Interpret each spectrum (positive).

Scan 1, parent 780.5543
strong (>30%): 184.0730 780.5521 [C42H80NNaO8P+ precursor] 146.9815 [C2H5NaO4P+] 721.4794 [C39H71NaO8P+] 597.4855
medium (5-30%): 575.5030 [C37H67O4+] 598.4893 722.4804 576.5074 723.4885 [C39H73NaO8P+] 465.2386 [C23H39NaO6P+] 185.0757
weak (<5%): 164.9911 [C2H7NaO5P+] 86.0958 [C5H12N+] 283.0182 599.4919 577.5097 337.2727 339.2921 239.2353 601.5142 495.4367 137.1286 466.2392 777.5489 478.3315 123.1181 441.2258
Annotation: Ion formula probably C42H80NNaO8P+. Class: Glycerophospholipids. (p = 0.62). Retention time: 10.7 min.

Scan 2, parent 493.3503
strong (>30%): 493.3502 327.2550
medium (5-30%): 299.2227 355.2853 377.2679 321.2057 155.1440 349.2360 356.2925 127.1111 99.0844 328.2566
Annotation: Composition C27H50NaO6+; not identified further. A better scan would help confirm this. Retention time: 10.3 min.

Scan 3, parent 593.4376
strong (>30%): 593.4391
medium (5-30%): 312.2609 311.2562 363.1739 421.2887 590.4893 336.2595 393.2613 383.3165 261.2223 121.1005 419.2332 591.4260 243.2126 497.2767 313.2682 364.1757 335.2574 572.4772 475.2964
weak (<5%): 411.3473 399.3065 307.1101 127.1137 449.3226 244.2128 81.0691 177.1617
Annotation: Ion formula probably C33H62NaO7+. A better scan would help confirm this. Retention time: 10.4 min.

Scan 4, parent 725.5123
strong (>30%): 599.5037 [C39H67O4+] 600.5079
medium (5-30%): 337.2756 263.2372 [C18H31O+] 601.5111 183.0411 [C5H12O5P+] 119.0857 [C9H11+]
weak (<5%): 109.0999 338.2763 123.1175 95.0855 161.1318 147.1169 135.1154 163.1472 264.2377 149.1340 319.2639 245.2259 602.5147 155.0098 133.0989 175.1496 201.0495 107.0851 81.0697 127.0162 137.1337
Annotation: Ion C41H74O8P+, likely [M+H]+ of C41H73O8P; structure open. (p = 0.98). Retention time: 10.9 min.
Chance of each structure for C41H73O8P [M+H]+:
CCCCCC=CCC=CCCCCCCCC(=O)OCC(COP(=O)(O)OCC)OC(=O)CCCCCCCC=CCC=CCCCCC: 0.30
CCC=CCC=CCC=CCCCCCCCCCC(=O)OC(COC(=O)CCCCCCCC=CCCCCCC)COP(=O)(O)OCC: 0.09
not listed: 0.61

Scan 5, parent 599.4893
strong (>30%): 411.3468 [C25H47O4+] 409.3313 [C25H45O4+] 381.2977 [C23H41O4+] 412.3517
medium (5-30%): 427.3395 [C25H47O5+] 229.1806 155.1427 [C10H19O+] 153.1261 [C10H17O+] 135.1172 [C10H15+] 183.1714 257.2092 [C15H29O3+] 437.3636 [C27H49O4+] 383.3169 410.3396 227.1622 353.2695 [C21H37O4+] 382.3042 109.1015 [C8H13+] 137.1322 [C10H17+] 95.0860 [C7H11+] 399.3129 428.3469 384.3180 201.1490 [C11H21O3+] 184.1806 285.2433 [C17H33O3+] 127.1118 [C8H15O+]
weak (<5%): 111.0821
Annotation: Ion formula probably C35H67O7+. Retention time: 10.8 min.

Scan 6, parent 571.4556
strong (>30%): 411.3485 381.2993 [C23H41O4+] 353.2703 109.1002 [C8H13+] 145.1011 [C11H13+] 147.1168 [C11H15+] 121.1016 [C9H13+] 133.1005 [C10H13+] 183.1741 [C12H23O+] 229.1793 [C13H25O3+]
medium (5-30%): 159.1158 [C12H15+] 157.1010 [C12H13+] 257.2115 [C15H29O3+] 155.1432 [C10H19O+] 119.0844 [C9H11+] 412.3483 105.0695 [C8H9+] 135.1172 [C10H15+] 171.1176 177.1636 [C13H21+] 175.1490 125.0955 [C8H13O+] 201.1606 183.1158 [C14H15+] 383.3183 354.2724 95.0847 [C7H11+] 197.1319 [C15H17+]
Annotation: Ion formula probably C33H63O7+. A better scan would help confirm this. (p = 0.76). Retention time: 10.4 min.

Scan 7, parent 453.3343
strong (>30%): 187.0366 [C9H8NaO3+]
medium (5-30%): 453.3332 [C28H46NaO3+ precursor] 188.0399 205.0462
weak (<5%): 189.0441
Annotation: Ion formula probably C28H46NaO3+. (p = 0.58). Retention time: 10.7 min.
Chance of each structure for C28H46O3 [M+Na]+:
Cc1c(O)cc2c(c1C=O)OC(C)(CCCC(C)CCCC(C)CCCC(C)C)CC2: 0.11
Cc1cc(O)c(C=O)c2c1OC(C)(CCCC(C)CCCC(C)CCCC(C)C)CC2: 0.10
CC(=O)c1c(O)ccc2c1OC(C)(CCCC(C)CCCC(C)CCCC(C)C)CC2: 0.06
CC(=O)c1cc2c(cc1O)OC(C)(CCCC(C)CCCC(C)CCCC(C)C)CC2: 0.04
not listed: 0.69

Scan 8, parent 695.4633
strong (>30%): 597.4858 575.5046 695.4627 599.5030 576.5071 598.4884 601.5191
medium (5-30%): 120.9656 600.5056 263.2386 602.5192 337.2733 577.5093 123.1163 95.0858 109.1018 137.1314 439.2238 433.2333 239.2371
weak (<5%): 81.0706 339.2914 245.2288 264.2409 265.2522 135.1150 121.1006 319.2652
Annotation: Ion C37H69NaO8P+, likely [M+Na]+ of C37H69O8P; structure open. Retention time: 10.3 min.

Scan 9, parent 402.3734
strong (>30%): 402.3727 [C27H48NO+ precursor] 150.0916 [C9H12NO+]
medium (5-30%): 132.0810 [C9H10N+] 151.0938 184.0737 133.0829 264.2693 [C18H34N+]
weak (<5%): 124.9994 105.0701 [C8H9+] 265.2691 135.0812 119.0834 117.0538 169.1029 107.0825 83.0878
Annotation: Ion formula probably C27H48NO+. A better scan would help confirm this. (p = 0.87). Retention time: 10.5 min.

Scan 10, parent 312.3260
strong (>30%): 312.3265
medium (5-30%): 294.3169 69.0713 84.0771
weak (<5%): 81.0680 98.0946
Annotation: Composition C20H42NO+; not identified further. Retention time: 10.4 min.

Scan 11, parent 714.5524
strong (>30%): 262.2528 [C18H32N+] 575.5035 [C37H67O4+]
medium (5-30%): 516.4781 [C34H62NO2+] 263.2552 534.4883 [C34H64NO3+] 576.5068 280.2631 [C18H34NO+] 250.2529 [C17H32N+] 517.4801 535.4927 696.5406 [C40H74NO8+] 504.4784 [C33H62NO2+] 518.4925 [C34H64NO2+] 272.2581 [C16H34NO2+]
weak (<5%): 233.2272 697.5472 245.2277 251.2573 577.5115 281.2671 306.2798 519.4988 121.1017 264.2622 109.1014 95.0851 337.2719 135.1175
Annotation: Tentatively the lipid HexCer 34:2;O3 (C40H75NO9, [M+H]+). (p = 0.54). Retention time: 9.9 min.

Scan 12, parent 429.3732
strong (>30%): 165.0907 [C10H13O2+]
medium (5-30%): 191.1042 177.0919 429.3727 [C29H49O2+ precursor] 205.1217 [C13H17O2+] 163.1125 166.0933 149.0972 219.1367 [C14H19O2+] 233.1544 175.1151 137.0946
weak (<5%): 247.1666 187.1105 [C13H15O+] 167.0713 201.1272 139.0766 179.1036 411.3538 164.1153 289.2174 150.0983 173.1304 109.1015 178.0980 401.3419 189.1288 303.2320
Annotation: Composition C29H49O2+; not identified further. A better scan would help confirm this. (p = 0.95). Retention time: 10.5 min.

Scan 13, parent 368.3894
strong (>30%): 368.3890 [C24H50NO+ precursor]
medium (5-30%): 256.2636 [C16H34NO+] 172.1705
weak (<5%): 200.1997 [C12H26NO+] 228.2328 [C14H30NO+] 257.2619 314.3055 88.0771 144.1358 116.1068 [C6H14NO+] 186.1836
Annotation: Composition C24H50NO+; not identified further. A better scan would help confirm this. (p = 0.97). Retention time: 10.3 min.

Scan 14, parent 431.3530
strong (>30%): 165.0904 [C10H13O2+] 167.0702 [C9H11O3+] 151.0742 [C9H11O2+]
medium (5-30%): 177.0910 [C11H13O2+] 191.1068 [C12H15O2+] 205.1218 [C13H17O2+] 207.1022 149.0955 [C10H13O+] 165.0541 [C9H9O3+] 431.3502 [C28H47O3+ precursor] 429.3719 193.0867 166.0939 137.0597 [C8H9O2+] 203.1065 [C13H15O2+] 163.1111 [C11H15O+] 179.0700 [C10H11O3+] 219.1347 179.1074 168.0730 175.1114 [C12H15O+] 221.1159 [C13H17O3+] 189.0910 [C12H13O2+] 233.1530 [C15H21O2+] 175.0758 [C11H11O2+] 181.0852 [C10H13O3+] 177.1273 [C12H17O+]
weak (<5%): 139.0751 [C8H11O2+]
Annotation: Ion formula probably C28H47O3+. A better scan would help confirm this. (p = 0.69). Retention time: 10.7 min.
Chance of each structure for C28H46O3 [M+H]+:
CC1=C(C)C2=C(CCC(C)(CCCC(C)CCCC(C)CCCC(C)C)O2)C(=O)C1=O: 0.07
CC(=CCC1=C(O)C(C)=C(C)C(=O)C1=O)CCCC(C)CCCC(C)CCCC(C)C: 0.04
Cc1c(O)cc2c(c1C)OC(C)(CCCC(C)CCCC(C)CCCC(C)C)CC2=O: 0.03
not listed: 0.86

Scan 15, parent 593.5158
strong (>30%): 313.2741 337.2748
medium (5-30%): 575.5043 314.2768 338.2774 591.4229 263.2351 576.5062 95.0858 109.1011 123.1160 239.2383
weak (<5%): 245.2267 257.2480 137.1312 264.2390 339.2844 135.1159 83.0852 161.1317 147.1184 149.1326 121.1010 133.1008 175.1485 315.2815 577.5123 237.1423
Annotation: Ion formula probably C37H69O5+. Retention time: 10.6 min.

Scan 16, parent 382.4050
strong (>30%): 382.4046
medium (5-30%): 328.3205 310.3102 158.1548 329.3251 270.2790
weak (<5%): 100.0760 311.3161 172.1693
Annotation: Composition C25H52NO+; not identified further. A better scan would help confirm this. Retention time: 10.6 min.

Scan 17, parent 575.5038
strong (>30%): 575.5031 [C37H67O4+ precursor]
medium (5-30%): 109.1023 263.2359 [C18H31O+] 573.4825 354.2758 95.0857 [C7H11+] 123.1170 [C9H15+] 239.2367 [C16H31O+] 135.1178 81.0707 [C6H9+] 355.2759 384.3178 119.0856 [C9H11+] 121.0996 245.2256 [C18H29+] 410.3339 147.1167 [C11H15+] 153.1304 353.2676 [C21H37O4+] 383.3146 [C23H43O4+] 183.1758 107.0850 [C8H11+] 313.2770 133.1018 [C10H13+] 137.1328 [C10H17+] 201.1525 184.1798 127.1151
Annotation: Ion formula probably C37H67O4+. (p = 0.65). Retention time: 10.3 min.

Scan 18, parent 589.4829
strong (>30%): 311.2599 589.4806 [C37H65O5+ precursor] 335.2575 [C21H35O3+] 261.2212 [C18H29O+] 571.4705 [C37H63O4+] 135.1176 383.3155 [C23H43O4+]
medium (5-30%): 336.2596 121.1003 [C9H13+] 95.0848 [C7H11+] 109.1016 [C8H13+] 262.2237 312.2635 572.4740 149.1318 [C11H17+] 497.4356 [C34H57O2+] 409.3313 [C25H45O4+] 147.1167 [C11H15+] 137.1318 [C10H17+] 173.1320 [C13H17+] 123.1145 81.0696 [C6H9+] 93.0697 [C7H9+] 515.4478 449.3206 119.0845 [C9H11+] 187.1482 [C14H19+] 247.2058 [C17H27O+]
Annotation: Composition C37H65O5+; not identified further. (p = 1.00). Retention time: 10.4 min.

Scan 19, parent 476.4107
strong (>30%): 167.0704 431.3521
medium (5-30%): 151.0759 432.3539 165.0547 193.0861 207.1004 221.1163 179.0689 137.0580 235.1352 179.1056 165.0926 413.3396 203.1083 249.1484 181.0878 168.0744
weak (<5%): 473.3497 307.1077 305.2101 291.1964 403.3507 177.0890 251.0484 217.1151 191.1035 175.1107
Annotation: Mass differences fit C2H7N to 431.3521. Formula candidates: C30H54NO3+ (63% of fragment height). If right, neutral C30H53NO3, [M+H]+. Under C30H54NO3+: fragment formulas: 431.3521 C28H47O3+, 413.3396 C28H45O2+, 305.2101 C19H29O3+, 291.1964 C18H27O3+, 249.1484 C15H21O3+, 221.1163 C13H17O3+, 207.1004 C12H15O3+, 193.0861 C11H13O3+, 179.1056 C11H15O2+, 179.0689 C10H11O3+, 167.0704 C9H11O3+, 165.0547 C9H9O3+, 151.0759 C9H11O2+. Retention time: 10.7 min.

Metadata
Source given for the study: food metagenome
Acquired on: maXis
Study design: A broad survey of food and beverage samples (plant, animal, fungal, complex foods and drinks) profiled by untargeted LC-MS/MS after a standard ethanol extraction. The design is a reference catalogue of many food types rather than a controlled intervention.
Extract: ethanol-water (9:1)
Setting: liquid
Method: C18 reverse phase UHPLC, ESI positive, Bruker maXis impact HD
Material: beverage
Food category: beverage_nonalcoholic
Dataset: GFOP - Food - Beverage - Data set 1
MassIVE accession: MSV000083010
